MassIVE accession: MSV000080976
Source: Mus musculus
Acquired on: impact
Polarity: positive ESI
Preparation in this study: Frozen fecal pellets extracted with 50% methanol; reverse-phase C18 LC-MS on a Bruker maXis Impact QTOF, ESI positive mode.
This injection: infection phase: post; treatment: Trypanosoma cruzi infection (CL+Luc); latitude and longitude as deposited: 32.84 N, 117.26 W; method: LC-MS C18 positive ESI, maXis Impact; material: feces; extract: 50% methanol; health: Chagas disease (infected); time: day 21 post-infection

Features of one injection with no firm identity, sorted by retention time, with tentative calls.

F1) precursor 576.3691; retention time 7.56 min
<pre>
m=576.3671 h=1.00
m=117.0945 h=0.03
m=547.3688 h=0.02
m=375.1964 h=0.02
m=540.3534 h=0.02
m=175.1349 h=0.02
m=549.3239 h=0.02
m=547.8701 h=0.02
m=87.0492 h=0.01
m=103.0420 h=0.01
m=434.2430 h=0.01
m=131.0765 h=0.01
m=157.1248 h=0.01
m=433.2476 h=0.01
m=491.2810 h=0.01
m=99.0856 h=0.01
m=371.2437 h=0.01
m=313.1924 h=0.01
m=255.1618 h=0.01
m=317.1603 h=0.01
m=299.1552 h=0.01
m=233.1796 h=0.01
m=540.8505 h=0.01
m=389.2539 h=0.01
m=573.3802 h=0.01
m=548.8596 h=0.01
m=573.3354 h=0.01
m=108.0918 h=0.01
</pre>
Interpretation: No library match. Formula: undetermined. Losses from the precursor: 2 H2O to 540.3534. Low-mass fragments fit 157.1248 C9H17O2+.

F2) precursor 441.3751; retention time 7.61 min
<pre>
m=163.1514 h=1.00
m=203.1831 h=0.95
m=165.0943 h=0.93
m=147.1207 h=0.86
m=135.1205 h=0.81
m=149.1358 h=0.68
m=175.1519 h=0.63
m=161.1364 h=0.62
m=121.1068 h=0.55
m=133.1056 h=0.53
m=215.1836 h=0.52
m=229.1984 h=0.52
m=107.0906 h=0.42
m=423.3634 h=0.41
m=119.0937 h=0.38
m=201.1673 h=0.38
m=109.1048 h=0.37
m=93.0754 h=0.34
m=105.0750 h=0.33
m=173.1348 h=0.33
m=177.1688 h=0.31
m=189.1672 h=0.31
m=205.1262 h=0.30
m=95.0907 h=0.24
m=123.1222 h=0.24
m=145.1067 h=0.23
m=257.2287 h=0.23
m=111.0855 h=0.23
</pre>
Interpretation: Composition C30H49O2+; not identified further. This scan alone may not settle the call. Some main peaks are unassigned, so the spectrum may be mixed.

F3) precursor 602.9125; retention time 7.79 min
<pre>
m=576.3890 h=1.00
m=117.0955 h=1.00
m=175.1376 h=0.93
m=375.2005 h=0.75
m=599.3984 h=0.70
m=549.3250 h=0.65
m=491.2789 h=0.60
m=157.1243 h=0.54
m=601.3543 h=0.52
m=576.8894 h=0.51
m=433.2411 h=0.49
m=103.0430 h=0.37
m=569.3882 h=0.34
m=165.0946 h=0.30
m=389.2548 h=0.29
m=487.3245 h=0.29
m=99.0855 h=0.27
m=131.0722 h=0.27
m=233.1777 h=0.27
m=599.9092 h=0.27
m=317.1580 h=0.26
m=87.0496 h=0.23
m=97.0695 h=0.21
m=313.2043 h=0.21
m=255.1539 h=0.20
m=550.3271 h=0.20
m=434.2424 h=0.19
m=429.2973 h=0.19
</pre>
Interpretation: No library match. Formula: undetermined. Low-mass fragments fit 157.1243 C9H17O2+, 131.0722 C6H11O3+.

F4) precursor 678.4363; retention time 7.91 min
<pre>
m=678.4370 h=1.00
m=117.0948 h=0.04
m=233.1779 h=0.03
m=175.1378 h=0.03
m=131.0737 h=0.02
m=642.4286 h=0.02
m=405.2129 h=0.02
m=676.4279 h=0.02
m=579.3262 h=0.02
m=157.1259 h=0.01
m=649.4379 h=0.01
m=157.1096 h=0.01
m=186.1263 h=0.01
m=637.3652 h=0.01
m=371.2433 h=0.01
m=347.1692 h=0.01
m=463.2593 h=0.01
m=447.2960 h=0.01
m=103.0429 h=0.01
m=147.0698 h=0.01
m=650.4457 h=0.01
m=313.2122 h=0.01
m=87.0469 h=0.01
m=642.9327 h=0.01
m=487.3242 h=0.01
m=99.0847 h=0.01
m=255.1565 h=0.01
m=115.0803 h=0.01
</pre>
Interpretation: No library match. Formula: undetermined. Losses from the precursor: CO to 650.4457. Low-mass fragments fit 157.1096 C6H13N4O+.

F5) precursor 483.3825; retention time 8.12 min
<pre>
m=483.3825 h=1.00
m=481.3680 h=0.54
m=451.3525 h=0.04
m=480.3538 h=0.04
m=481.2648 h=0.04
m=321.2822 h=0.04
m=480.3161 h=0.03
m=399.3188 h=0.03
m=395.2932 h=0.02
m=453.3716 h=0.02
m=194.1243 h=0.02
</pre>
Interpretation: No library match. Ranked ion formulas (unconfirmed): C27H51N2O5+ (60% of fragment height).

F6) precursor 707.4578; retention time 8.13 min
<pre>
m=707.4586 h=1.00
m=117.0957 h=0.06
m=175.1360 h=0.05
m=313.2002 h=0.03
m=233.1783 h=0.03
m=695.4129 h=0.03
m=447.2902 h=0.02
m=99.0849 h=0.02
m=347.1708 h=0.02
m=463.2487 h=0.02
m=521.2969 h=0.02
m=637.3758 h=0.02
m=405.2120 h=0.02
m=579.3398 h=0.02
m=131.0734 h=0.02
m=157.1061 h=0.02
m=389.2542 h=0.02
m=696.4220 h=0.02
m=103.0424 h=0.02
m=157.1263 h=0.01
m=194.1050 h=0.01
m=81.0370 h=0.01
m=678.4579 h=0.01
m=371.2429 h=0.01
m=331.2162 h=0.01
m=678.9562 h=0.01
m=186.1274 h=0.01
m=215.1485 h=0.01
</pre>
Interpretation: Best ion formula, uncertain: C34H68NaO13+. This scan alone may not settle the call.

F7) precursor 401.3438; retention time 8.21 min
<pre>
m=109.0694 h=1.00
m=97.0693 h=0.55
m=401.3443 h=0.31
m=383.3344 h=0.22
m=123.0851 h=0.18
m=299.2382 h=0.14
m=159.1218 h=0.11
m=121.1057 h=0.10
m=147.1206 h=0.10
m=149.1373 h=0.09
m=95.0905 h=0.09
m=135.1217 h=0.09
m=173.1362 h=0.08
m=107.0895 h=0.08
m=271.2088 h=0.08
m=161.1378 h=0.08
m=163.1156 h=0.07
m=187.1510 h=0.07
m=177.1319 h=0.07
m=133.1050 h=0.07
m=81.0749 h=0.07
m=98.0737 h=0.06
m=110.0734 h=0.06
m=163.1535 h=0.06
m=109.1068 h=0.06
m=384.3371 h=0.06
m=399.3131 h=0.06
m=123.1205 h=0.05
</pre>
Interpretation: C27H45O2+; most likely C27H44O2 as [M+H]+. No structure assigned. Some main peaks are unassigned, so the spectrum may be mixed.

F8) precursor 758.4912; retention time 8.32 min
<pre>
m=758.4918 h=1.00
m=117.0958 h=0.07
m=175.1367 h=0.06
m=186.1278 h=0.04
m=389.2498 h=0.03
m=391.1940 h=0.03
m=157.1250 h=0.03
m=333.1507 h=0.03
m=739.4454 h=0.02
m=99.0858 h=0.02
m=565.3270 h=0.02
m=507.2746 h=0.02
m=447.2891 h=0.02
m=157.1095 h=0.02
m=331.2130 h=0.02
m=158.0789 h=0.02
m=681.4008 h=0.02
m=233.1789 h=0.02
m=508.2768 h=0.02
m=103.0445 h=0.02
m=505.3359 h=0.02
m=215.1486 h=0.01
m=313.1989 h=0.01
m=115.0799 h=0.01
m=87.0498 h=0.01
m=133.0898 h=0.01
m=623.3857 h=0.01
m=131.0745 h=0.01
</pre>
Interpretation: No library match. Formula: undetermined. Low-mass fragments fit 157.1250 C9H17O2+, 157.1095 C6H13N4O+.

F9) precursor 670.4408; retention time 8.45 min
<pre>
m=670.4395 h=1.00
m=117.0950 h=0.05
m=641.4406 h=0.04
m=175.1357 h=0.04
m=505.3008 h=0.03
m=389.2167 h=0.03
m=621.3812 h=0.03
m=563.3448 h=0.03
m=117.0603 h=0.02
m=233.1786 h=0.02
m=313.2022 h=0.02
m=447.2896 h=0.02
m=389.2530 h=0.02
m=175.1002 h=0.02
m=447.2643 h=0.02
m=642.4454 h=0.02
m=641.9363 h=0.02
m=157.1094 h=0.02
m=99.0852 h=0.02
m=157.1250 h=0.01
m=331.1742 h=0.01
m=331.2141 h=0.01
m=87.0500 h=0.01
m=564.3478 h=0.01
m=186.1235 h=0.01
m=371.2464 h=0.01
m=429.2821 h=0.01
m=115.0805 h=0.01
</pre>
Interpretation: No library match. Formula: undetermined. Low-mass fragments fit 157.1250 C9H17O2+, 157.1094 C6H13N4O+.

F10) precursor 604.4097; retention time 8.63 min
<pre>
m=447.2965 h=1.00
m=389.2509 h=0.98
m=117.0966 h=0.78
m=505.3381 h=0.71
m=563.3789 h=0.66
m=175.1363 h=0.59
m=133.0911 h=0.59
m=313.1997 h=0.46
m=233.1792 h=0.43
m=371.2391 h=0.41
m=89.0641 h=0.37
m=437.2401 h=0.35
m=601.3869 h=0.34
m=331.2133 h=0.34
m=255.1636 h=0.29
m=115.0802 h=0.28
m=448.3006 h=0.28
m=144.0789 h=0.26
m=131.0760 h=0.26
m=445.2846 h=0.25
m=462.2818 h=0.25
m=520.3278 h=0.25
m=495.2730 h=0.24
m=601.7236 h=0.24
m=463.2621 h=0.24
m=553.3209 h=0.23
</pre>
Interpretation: Best ion formula, uncertain: C28H62NO10S+. This spectrum alone may not be enough to confirm it.

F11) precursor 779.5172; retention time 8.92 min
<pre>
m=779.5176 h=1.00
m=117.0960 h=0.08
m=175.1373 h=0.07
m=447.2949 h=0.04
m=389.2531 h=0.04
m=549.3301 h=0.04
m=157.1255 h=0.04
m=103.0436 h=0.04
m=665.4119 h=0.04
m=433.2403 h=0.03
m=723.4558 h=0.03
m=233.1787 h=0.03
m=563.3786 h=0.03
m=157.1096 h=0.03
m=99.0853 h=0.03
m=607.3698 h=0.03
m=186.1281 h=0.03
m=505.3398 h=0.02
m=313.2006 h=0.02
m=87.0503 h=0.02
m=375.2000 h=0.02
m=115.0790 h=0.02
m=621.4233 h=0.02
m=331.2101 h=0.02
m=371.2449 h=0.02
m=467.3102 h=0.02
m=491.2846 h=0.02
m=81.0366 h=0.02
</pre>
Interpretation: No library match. Formula: undetermined. Losses from the precursor: C4H8 to 723.4558. Low-mass fragments fit 157.1096 C6H13N4O+.

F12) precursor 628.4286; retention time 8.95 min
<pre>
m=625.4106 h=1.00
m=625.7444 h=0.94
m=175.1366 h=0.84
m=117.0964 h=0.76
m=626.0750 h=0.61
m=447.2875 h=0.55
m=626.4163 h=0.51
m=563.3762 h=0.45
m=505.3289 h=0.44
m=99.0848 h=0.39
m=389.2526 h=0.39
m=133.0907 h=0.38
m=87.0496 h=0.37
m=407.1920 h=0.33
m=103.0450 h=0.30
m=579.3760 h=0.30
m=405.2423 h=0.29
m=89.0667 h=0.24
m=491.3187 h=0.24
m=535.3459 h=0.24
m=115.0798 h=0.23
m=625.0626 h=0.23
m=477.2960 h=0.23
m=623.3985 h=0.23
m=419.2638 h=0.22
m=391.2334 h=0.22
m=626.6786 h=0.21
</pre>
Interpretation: Reads as siloxane background ion. This scan alone may not settle the call. (p = 0.93)

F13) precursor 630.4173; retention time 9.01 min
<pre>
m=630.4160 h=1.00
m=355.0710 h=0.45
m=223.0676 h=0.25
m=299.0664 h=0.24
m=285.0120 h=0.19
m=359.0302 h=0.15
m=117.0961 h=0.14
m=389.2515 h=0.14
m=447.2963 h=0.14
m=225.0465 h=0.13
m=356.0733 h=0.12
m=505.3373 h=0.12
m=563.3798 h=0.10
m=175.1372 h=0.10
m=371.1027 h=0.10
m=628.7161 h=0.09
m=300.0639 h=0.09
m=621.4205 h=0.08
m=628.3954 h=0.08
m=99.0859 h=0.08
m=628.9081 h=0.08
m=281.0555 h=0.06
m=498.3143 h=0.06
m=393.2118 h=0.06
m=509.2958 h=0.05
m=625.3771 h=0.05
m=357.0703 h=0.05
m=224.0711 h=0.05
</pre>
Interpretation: Reads as siloxane background ion. (p = 0.95)

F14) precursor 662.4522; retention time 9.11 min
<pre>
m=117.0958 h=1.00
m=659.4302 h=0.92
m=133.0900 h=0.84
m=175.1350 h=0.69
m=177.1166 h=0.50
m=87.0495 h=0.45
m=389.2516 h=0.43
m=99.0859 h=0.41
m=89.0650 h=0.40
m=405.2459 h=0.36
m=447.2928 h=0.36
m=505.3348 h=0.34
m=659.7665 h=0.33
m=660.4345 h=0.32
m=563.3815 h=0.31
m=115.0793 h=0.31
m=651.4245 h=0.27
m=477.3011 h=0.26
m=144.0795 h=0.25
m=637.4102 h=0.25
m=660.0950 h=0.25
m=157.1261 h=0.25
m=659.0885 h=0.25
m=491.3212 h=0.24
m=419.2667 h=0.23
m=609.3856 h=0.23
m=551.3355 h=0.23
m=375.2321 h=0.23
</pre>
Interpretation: Best ion formula, uncertain: C34H64NO11+. This spectrum alone may not be enough to confirm it.

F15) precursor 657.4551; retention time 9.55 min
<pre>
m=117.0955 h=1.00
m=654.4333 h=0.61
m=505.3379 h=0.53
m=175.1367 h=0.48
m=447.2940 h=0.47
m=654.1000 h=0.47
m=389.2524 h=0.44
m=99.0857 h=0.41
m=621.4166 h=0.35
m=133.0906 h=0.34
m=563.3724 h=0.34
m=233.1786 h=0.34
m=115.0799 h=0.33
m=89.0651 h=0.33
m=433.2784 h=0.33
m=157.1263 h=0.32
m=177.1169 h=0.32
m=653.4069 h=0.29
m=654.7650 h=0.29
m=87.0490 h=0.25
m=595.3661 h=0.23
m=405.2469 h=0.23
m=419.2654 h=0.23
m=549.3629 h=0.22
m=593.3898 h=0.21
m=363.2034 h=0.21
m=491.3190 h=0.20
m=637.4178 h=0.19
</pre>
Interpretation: Best ion formula, uncertain: C34H66NaO10+. This spectrum alone may not be enough to confirm it. Some main peaks are unassigned, so the spectrum may be mixed.

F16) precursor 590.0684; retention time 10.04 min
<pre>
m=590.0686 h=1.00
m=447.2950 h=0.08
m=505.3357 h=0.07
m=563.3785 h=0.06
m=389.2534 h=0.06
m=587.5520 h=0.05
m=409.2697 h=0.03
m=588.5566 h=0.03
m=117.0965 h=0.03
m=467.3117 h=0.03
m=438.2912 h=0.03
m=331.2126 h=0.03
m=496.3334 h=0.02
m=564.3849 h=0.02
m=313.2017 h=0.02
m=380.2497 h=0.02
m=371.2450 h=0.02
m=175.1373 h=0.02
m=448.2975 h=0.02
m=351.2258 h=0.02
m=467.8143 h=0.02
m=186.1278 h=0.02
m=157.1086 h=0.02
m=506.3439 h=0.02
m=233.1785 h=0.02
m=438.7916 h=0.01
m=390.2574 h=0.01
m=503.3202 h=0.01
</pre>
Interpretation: Reads as inorganic or metal-containing ion. This scan alone may not settle the call. (p = 0.78)

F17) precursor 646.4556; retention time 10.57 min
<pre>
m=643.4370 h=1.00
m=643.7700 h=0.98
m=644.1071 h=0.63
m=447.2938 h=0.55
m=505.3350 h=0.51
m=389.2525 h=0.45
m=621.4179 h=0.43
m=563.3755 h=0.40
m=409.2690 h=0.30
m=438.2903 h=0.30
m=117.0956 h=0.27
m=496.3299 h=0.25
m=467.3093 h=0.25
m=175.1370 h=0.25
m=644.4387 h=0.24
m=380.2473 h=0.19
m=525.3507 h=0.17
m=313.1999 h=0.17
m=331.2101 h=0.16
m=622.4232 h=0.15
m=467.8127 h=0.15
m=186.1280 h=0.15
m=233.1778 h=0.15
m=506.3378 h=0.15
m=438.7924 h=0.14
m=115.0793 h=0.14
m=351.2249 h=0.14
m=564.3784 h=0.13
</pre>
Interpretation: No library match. Formula: undetermined.

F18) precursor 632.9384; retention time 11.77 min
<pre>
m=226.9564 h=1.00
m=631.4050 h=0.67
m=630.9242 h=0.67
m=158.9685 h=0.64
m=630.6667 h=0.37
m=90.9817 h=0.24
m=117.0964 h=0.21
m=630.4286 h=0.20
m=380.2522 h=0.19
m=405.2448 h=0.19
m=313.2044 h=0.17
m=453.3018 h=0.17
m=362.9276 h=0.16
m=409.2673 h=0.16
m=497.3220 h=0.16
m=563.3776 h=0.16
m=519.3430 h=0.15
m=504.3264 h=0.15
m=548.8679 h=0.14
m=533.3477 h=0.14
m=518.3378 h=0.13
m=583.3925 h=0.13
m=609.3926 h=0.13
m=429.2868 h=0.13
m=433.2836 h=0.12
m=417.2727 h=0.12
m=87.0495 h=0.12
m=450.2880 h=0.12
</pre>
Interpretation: Reads as inorganic or metal-containing ion. This scan alone may not settle the call. (p = 0.53)

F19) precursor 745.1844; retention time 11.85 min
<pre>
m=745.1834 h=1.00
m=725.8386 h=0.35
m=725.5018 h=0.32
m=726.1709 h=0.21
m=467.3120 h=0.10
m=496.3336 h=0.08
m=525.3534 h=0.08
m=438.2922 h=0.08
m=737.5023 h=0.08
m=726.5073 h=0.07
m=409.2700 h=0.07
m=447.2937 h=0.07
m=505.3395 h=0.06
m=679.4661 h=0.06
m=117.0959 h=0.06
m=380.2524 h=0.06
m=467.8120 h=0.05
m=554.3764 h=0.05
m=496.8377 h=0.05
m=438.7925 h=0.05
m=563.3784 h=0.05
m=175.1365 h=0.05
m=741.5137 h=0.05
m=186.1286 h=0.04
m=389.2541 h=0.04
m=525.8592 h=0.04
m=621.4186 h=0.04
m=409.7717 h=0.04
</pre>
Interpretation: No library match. Formula: undetermined.
